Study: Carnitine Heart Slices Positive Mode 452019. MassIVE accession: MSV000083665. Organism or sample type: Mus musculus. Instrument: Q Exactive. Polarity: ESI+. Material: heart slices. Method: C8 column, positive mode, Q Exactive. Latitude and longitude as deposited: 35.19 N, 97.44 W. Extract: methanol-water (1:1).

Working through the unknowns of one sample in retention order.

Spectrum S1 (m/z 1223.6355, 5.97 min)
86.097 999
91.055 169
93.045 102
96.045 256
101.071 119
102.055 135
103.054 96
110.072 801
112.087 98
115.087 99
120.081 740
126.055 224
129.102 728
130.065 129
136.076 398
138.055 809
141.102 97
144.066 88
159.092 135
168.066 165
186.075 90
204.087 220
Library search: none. No confident formula. Fragments with one fitting formula: 159.092 C10H11N2+, 144.066 C6H10NO3+, 130.065 C9H8N+, 129.102 C6H13N2O+, 120.081 C8H10N+, 115.087 C5H11N2O+, 112.087 C5H10N3+, 110.072 C5H8N3+, 103.054 C8H7+, 102.055 C4H8NO2+, 101.071 C4H9N2O+, 96.045 C5H6NO+, 93.045 C5H5N2+, 91.055 C7H7+, 86.097 C5H12N+.

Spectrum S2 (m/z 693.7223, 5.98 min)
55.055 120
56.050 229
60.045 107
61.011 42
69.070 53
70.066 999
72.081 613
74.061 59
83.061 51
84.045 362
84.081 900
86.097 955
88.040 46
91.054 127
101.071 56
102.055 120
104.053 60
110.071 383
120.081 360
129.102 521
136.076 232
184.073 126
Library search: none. Ranked ion formulas (unconfirmed): C45H93N2O2+, score 0.42. Fragments with one fitting formula: 120.081 C8H10N+, 110.071 C5H8N3+, 102.055 C4H8NO2+, 101.071 C4H9N2O+, 91.054 C7H7+, 86.097 C5H12N+, 84.081 C5H10N+, 84.045 C4H6NO+, 83.061 C4H7N2+, 74.061 C3H8NO+, 72.081 C4H10N+, 70.066 C4H8N+, 69.070 C5H9+, 60.045 C2H6NO+, 56.050 C3H6N+, 55.055 C4H7+.

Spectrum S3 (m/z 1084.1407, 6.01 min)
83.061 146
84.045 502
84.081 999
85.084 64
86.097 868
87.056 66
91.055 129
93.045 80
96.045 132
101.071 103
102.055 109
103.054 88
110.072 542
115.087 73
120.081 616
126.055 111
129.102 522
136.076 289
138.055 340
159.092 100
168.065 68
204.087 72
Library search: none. No confident formula. Fragments with one fitting formula: 159.092 C10H11N2+, 136.076 C8H10NO+, 129.102 C6H13N2O+, 126.055 C6H8NO2+, 120.081 C8H10N+, 115.087 C5H11N2O+, 110.072 C5H8N3+, 103.054 C8H7+, 102.055 C4H8NO2+, 101.071 C4H9N2O+, 96.045 C5H6NO+, 93.045 C5H5N2+, 91.055 C7H7+, 87.056 C3H7N2O+, 86.097 C5H12N+, 84.081 C5H10N+, 84.045 C4H6NO+, 83.061 C4H7N2+.

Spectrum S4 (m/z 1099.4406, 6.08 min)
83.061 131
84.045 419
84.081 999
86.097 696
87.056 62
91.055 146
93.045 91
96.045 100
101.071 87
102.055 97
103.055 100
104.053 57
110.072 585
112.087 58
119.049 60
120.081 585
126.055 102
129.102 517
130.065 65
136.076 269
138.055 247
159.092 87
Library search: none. No confident formula. Fragments with one fitting formula: 159.092 C10H11N2+, 136.076 C8H10NO+, 130.065 C9H8N+, 126.055 C6H8NO2+, 120.081 C8H10N+, 112.087 C5H10N3+, 110.072 C5H8N3+, 103.055 C8H7+, 102.055 C4H8NO2+, 101.071 C4H9N2O+, 96.045 C5H6NO+, 93.045 C5H5N2+, 91.055 C7H7+, 87.056 C3H7N2O+, 86.097 C5H12N+, 84.081 C5H10N+, 84.045 C4H6NO+, 83.061 C4H7N2+.

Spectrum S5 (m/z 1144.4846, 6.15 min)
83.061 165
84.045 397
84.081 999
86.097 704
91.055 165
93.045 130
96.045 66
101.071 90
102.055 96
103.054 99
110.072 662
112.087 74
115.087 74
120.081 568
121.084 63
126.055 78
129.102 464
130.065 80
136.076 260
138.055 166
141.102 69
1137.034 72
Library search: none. No confident formula. Fragments with one fitting formula: 136.076 C8H10NO+, 130.065 C9H8N+, 129.102 C6H13N2O+, 126.055 C6H8NO2+, 120.081 C8H10N+, 115.087 C5H11N2O+, 112.087 C5H10N3+, 110.072 C5H8N3+, 103.054 C8H7+, 102.055 C4H8NO2+, 101.071 C4H9N2O+, 96.045 C5H6NO+, 93.045 C5H5N2+, 91.055 C7H7+, 86.097 C5H12N+, 84.081 C5H10N+, 84.045 C4H6NO+, 83.061 C4H7N2+.

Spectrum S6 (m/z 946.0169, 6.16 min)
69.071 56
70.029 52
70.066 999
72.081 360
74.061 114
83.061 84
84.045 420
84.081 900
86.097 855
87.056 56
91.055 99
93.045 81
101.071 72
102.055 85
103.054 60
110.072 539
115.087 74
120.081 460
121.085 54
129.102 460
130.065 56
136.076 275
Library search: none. No confident formula. Fragments with one fitting formula: 130.065 C9H8N+, 129.102 C6H13N2O+, 120.081 C8H10N+, 115.087 C5H11N2O+, 110.072 C5H8N3+, 103.054 C8H7+, 102.055 C4H8NO2+, 101.071 C4H9N2O+, 93.045 C5H5N2+, 91.055 C7H7+, 87.056 C3H7N2O+, 86.097 C5H12N+, 84.081 C5H10N+, 84.045 C4H6NO+, 83.061 C4H7N2+, 74.061 C3H8NO+, 72.081 C4H10N+, 70.066 C4H8N+, 70.029 C3H4NO+, 69.071 C5H9+.

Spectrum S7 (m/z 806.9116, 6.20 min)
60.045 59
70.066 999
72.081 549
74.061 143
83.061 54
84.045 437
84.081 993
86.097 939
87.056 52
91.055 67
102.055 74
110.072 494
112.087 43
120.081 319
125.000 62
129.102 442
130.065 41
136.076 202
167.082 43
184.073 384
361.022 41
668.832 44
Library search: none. No confident formula. Fragments with one fitting formula: 136.076 C8H10NO+, 129.102 C6H13N2O+, 120.081 C8H10N+, 110.072 C5H8N3+, 102.055 C4H8NO2+, 91.055 C7H7+, 87.056 C3H7N2O+, 86.097 C5H12N+, 84.081 C5H10N+, 84.045 C4H6NO+, 83.061 C4H7N2+, 74.061 C3H8NO+, 72.081 C4H10N+, 70.066 C4H8N+, 60.045 C2H6NO+.

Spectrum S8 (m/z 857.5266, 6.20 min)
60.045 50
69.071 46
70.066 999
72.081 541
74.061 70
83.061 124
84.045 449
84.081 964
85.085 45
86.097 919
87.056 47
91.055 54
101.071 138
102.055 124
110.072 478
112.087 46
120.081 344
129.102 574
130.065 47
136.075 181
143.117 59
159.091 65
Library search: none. No confident formula. Fragments with one fitting formula: 159.091 C10H11N2+, 120.081 C8H10N+, 110.072 C5H8N3+, 102.055 C4H8NO2+, 101.071 C4H9N2O+, 91.055 C7H7+, 86.097 C5H12N+, 84.081 C5H10N+, 84.045 C4H6NO+, 83.061 C4H7N2+, 74.061 C3H8NO+, 72.081 C4H10N+, 70.066 C4H8N+, 60.045 C2H6NO+.

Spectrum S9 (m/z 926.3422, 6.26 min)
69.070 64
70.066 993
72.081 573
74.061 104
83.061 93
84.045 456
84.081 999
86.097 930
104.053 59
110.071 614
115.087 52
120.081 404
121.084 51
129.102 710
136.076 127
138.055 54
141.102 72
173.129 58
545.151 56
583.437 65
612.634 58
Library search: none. No confident formula. Fragments with one fitting formula: 173.129 C8H17N2O2+, 129.102 C6H13N2O+, 120.081 C8H10N+, 115.087 C5H11N2O+, 110.071 C5H8N3+, 86.097 C5H12N+, 84.081 C5H10N+, 84.045 C4H6NO+, 83.061 C4H7N2+, 74.061 C3H8NO+, 72.081 C4H10N+, 70.066 C4H8N+, 69.070 C5H9+.

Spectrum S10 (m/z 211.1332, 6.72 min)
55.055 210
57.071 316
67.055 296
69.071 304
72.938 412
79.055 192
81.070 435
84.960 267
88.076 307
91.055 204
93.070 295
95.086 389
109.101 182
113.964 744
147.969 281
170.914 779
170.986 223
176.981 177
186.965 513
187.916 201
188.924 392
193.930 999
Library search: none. No confident formula. Fragments with one fitting formula: 109.101 C8H13+, 95.086 C7H11+, 93.070 C7H9+, 91.055 C7H7+, 88.076 C4H10NO+, 81.070 C6H9+, 79.055 C6H7+, 69.071 C5H9+, 67.055 C5H7+, 57.071 C4H9+, 55.055 C4H7+.

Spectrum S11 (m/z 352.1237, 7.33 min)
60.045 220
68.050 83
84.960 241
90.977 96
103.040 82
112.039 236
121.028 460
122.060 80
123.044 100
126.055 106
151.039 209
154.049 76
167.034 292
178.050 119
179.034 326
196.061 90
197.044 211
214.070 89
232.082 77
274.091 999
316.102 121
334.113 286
Likely formula C13H21NO10 ([M+H]+, ion C13H22NO10+).
Annotated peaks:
- 60.045: C2H6NO+
- 68.050: C4H6N+
- 103.040: C4H7O3+
- 112.039: C5H6NO2+
- 121.028: C7H5O2+
- 122.060: C7H8NO+
- 123.044: C7H7O2+
- 126.055: C6H8NO2+
- 151.039: C8H7O3+
- 154.049: C7H8NO3+
- 167.034: C8H7O4+
- 178.050: C9H8NO3+
- 179.034: C9H7O4+
- 232.082: C9H14NO6+
- 334.113: C13H20NO9+
Ranked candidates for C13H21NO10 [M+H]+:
- N-Acetyl-9-O-acetylneuraminic acid, CC(=O)NC1C(O)CC(O)(C(=O)O)OC1C(O)C(O)COC(C)=O (0.28)
- CC(=O)NC1C(OC(C)=O)CC(O)(C(=O)O)OC1C(O)C(O)CO (0.12)
- 7-O-Acetyl-N-acetylneuraminic acid, CC(=O)NC1C(O)CC(O)(C(=O)O)OC1C(OC(C)=O)C(O)CO (0.07)
- CC(=O)NC1C(O)CC(OC(C)=O)(C(=O)O)OC1C(O)C(O)CO (0.04)
- CC(=O)N(C(C)=O)C1C(O)CC(O)(C(=O)O)OC1C(O)C(O)CO (0.03)
- none of these (0.46)

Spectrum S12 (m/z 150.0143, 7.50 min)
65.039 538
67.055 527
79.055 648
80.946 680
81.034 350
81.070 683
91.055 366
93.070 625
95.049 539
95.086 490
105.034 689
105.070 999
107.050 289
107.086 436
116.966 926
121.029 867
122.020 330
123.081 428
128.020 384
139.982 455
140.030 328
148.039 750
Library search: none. No confident formula. Losses from the precursor: CO to 122.020.
